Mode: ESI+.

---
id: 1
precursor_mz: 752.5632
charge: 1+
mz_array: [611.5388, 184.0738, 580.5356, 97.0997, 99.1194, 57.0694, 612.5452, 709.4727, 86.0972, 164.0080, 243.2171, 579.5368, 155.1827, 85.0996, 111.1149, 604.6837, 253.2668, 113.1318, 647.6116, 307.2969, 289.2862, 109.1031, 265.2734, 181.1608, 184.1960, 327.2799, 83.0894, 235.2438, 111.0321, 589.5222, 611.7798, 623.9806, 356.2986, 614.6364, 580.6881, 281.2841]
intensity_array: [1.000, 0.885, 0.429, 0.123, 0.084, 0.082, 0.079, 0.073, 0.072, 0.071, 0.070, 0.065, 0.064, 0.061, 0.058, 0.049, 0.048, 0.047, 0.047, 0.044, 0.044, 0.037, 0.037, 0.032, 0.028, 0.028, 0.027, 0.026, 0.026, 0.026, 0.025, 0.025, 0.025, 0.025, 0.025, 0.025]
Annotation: Tentative composition C43H79NO7P+. Class: Glycerophospholipids. Confidence 0.86. Eluted at 5.6 min.
Assigned peaks: 612.5452: C37H75NO3P+; 611.5388: C41H71O3+; 579.5368: C37H71O4+; 184.0738: C5H15NO4P+; 113.1318: C8H17+; 86.0972: C5H12N+; 57.0694: C4H9+

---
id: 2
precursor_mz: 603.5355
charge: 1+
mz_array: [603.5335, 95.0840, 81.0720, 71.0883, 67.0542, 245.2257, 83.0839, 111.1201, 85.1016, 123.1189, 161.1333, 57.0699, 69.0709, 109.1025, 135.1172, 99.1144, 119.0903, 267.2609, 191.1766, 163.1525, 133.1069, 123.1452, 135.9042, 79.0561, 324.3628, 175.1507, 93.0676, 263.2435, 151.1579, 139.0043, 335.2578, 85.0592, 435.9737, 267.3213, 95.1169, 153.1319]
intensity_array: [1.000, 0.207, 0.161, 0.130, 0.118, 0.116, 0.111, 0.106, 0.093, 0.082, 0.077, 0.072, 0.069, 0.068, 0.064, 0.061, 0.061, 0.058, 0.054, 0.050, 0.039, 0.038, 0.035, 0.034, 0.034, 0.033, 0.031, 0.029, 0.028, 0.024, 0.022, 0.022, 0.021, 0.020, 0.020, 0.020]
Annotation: Tentative composition C39H71O4+. Eluted at 5.9 min.

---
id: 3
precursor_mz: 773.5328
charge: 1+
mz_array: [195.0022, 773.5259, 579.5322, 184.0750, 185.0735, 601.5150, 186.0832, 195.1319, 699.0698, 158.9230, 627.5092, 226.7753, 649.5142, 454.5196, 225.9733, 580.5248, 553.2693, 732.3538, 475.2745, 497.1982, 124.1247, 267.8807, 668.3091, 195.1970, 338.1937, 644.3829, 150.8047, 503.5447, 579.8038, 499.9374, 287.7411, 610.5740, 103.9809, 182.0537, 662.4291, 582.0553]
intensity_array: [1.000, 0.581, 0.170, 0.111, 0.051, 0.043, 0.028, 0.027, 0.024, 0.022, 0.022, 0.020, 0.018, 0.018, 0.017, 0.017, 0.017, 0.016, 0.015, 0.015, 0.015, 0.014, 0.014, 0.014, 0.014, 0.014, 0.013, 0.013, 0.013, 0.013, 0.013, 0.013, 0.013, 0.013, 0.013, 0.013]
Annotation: C40H79NaO10P+; most likely C40H79O10P as [M+Na]+. No structure assigned. Class: Glycerophospholipids. This scan alone may not settle the call. Confidence 0.84. Eluted at 5.7 min.
Assigned peaks: 773.5259: C40H79NaO10P+ (precursor); 601.5150: C37H70NaO4+; 195.0022: C3H9NaO6P+

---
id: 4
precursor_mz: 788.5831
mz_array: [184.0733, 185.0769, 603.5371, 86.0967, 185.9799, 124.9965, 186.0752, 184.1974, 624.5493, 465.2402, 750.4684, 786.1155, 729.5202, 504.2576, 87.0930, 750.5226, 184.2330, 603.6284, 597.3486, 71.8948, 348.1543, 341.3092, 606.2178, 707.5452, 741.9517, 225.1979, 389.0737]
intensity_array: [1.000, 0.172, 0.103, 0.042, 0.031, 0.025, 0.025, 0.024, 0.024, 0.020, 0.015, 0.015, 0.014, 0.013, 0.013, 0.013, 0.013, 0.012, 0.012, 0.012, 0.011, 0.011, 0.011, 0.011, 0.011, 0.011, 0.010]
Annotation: Tentative composition C43H83NO9P+. Eluted at 5.9 min.
Assigned peaks: 603.5371: C39H71O4+; 184.0733: C5H15NO4P+; 86.0967: C5H12N+

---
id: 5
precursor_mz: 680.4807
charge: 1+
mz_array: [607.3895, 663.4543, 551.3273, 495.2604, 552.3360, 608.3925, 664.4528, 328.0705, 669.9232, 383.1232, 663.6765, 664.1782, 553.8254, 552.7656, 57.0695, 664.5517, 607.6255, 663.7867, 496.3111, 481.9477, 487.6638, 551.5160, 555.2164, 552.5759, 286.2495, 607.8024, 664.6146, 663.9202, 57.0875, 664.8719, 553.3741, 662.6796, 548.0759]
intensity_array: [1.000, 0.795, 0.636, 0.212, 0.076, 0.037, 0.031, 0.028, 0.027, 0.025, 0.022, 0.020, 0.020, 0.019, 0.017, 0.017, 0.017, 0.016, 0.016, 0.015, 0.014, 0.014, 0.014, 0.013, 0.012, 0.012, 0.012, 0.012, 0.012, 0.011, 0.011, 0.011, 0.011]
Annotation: [M+NH4]+ of C42H63O4P, probably Tris(2,4-di-tert-butylphenyl)phosphate, CC(C)(C)c1ccc(OP(=O)(Oc2ccc(C(C)(C)C)cc2C(C)(C)C)Oc2ccc(C(C)(C)C)cc2C(C)(C)C)c(C(C)(C)C)c1. Class: Organic phosphoric acids and derivatives. Confidence 0.71. Eluted at 6.0 min.
Candidates for C42H63O4P [M+NH4]+, with the chance of each: Tris(2,4-di-tert-butylphenyl)phosphate, CC(C)(C)c1ccc(OP(=O)(Oc2ccc(C(C)(C)C)cc2C(C)(C)C)Oc2ccc(C(C)(C)C)cc2C(C)(C)C)c(C(C)(C)C)c1 71%; tris(3,5-ditert-butylphenyl) phosphate, CC(C)(C)c1cc(OP(=O)(Oc2cc(C(C)(C)C)cc(C(C)(C)C)c2)Oc2cc(C(C)(C)C)cc(C(C)(C)C)c2)cc(C(C)(C)C)c1 4%; none of these 25%
Assigned peaks: 663.4543: C42H64O4P+; 607.3895: C38H56O4P+; 551.3273: C34H48O4P+

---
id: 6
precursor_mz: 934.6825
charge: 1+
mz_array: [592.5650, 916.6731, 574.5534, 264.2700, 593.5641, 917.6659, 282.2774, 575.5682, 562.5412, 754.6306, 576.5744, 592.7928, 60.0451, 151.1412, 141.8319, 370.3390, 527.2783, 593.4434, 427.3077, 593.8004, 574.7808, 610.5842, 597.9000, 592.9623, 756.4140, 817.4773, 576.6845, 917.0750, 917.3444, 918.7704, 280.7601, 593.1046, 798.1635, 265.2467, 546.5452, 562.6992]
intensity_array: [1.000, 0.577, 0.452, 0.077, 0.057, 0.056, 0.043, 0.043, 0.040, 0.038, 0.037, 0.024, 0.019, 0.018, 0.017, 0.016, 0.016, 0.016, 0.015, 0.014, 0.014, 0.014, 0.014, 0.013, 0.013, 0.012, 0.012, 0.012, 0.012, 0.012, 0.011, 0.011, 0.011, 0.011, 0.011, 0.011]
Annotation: Probably Hex2Cer 38:1;O3, C50H95NO14, as [M+H]+. Confidence 0.76. Eluted at 6.0 min.
Assigned peaks: 916.6731: C50H94NO13+; 592.5650: C38H74NO3+; 574.5534: C38H72NO2+; 264.2700: C18H34N+

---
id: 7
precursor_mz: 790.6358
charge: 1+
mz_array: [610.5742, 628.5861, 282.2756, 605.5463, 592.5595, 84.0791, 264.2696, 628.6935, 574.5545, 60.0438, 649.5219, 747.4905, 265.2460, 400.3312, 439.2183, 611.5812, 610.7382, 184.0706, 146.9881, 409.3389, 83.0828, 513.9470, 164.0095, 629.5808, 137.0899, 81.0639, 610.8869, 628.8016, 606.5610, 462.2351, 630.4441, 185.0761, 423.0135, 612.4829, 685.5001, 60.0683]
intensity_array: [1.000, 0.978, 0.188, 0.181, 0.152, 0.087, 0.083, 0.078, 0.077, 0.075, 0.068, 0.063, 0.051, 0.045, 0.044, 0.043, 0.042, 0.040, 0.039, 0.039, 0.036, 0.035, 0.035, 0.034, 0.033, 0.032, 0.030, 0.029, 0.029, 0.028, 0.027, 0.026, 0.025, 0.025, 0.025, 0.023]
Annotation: Tentative composition C44H89NO8P+. Confidence 0.66. Eluted at 6.0 min.
Assigned peaks: 628.5861: C38H78NO5+; 610.5742: C38H76NO4+; 574.5545: C38H72NO2+; 264.2696: C18H34N+; 60.0438: C2H6NO+

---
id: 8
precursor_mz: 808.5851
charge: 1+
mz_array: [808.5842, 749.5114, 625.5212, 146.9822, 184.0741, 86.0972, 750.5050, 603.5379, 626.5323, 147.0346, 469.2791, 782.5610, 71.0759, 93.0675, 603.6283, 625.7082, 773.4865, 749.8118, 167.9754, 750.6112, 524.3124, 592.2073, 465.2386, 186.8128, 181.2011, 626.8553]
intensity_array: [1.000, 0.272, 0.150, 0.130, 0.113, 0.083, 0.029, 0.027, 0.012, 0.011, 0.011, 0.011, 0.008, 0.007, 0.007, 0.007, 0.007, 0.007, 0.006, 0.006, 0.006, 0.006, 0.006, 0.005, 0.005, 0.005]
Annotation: Tentative composition C44H84NNaO8P+. Class: Glycerophospholipids. Confidence 0.77. Eluted at 5.7 min.
Assigned peaks: 808.5842: C44H84NNaO8P+ (precursor); 750.5050: C40H74NNaO8P+; 749.5114: C41H75NaO8P+; 625.5212: C41H69O4+; 146.9822: C2H5NaO4P+; 86.0972: C5H12N+

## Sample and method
Organism: Canis lupus familiaris
Study design: Primary metabolites were profiled in dog gastrointestinal tract contents from four sites: duodenum, ileum, colon and rectum. Samples came from six dogs euthanized for unrelated reasons.
Method: LC-QTOF CSH column, positive mode, MS/MS
Material: duodenum contents (pooled)
Project: Metabolomics Workbench ST000328 - GNPS - Primary metabolites at different points along dog gastrointestinal tract (CSH chromatography)
Accession: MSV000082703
